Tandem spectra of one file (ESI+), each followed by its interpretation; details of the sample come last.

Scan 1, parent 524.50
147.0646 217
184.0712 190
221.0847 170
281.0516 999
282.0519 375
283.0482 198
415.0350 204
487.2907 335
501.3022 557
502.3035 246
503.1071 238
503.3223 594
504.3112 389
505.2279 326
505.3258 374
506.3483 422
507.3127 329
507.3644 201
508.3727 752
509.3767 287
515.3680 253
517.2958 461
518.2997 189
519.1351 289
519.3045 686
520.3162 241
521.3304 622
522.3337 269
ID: Reads as siloxane background ion. A better scan would help confirm this. tR 19.0 min.

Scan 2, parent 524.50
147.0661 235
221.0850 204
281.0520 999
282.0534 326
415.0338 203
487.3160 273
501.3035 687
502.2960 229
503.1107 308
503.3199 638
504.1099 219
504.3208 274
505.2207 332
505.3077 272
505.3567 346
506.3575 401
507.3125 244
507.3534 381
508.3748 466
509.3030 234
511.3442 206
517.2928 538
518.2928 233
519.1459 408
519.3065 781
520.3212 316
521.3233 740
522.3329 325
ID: Reads as siloxane background ion. A better scan would help confirm this. tR 19.0 min.

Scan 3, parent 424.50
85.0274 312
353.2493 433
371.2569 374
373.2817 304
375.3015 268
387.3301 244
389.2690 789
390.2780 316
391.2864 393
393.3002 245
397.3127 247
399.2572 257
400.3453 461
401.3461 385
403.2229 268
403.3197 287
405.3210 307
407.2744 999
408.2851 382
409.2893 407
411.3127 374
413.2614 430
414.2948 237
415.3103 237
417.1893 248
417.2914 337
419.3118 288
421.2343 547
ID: Reads as siloxane background ion. A better scan would help confirm this. tR 19.0 min.

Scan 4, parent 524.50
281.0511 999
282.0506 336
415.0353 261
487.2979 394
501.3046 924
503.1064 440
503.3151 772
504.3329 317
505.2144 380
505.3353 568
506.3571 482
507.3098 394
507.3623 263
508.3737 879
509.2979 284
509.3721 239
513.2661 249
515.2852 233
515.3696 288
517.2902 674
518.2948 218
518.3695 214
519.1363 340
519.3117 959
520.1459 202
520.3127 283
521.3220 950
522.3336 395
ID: Reads as siloxane background ion. A better scan would help confirm this. tR 18.9 min.

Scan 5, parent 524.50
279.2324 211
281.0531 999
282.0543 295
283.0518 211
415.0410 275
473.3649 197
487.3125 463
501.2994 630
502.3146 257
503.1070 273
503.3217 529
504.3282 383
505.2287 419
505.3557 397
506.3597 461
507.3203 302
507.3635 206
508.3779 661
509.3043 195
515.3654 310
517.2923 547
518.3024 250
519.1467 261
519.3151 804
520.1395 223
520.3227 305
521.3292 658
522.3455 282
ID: Reads as siloxane background ion. A better scan would help confirm this. tR 19.0 min.

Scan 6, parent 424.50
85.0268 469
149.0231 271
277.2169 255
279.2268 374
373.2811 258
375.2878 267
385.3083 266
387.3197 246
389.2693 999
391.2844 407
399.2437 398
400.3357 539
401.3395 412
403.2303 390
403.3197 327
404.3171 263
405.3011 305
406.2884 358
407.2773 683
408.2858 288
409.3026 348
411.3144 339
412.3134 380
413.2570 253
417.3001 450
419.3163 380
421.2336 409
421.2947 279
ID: Reads as siloxane background ion. A better scan would help confirm this. tR 19.0 min.

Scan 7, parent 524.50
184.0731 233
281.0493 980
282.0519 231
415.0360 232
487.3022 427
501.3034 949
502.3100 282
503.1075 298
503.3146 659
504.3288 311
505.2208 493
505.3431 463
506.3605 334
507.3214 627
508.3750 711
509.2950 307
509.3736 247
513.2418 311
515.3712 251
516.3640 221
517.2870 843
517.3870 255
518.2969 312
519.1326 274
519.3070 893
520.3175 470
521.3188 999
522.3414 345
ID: Reads as siloxane background ion. A better scan would help confirm this. tR 19.0 min.

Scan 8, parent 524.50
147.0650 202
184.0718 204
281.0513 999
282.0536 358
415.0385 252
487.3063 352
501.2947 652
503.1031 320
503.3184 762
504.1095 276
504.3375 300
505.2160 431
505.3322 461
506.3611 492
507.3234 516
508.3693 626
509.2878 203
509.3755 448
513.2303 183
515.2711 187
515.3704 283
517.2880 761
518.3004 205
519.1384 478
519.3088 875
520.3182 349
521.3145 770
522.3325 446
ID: Reads as siloxane background ion. A better scan would help confirm this. tR 19.0 min.

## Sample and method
Sample origin: Homo sapiens
Instrument: TripleTOF 5600+
Clinical group: NASH with hepatocellular carcinoma
Method: SWATH positive mode
Material: serum
Title: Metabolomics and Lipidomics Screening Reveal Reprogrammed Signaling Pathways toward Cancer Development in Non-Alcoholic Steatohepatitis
Tags: NASH, HCC, Cancer, Metabolomics
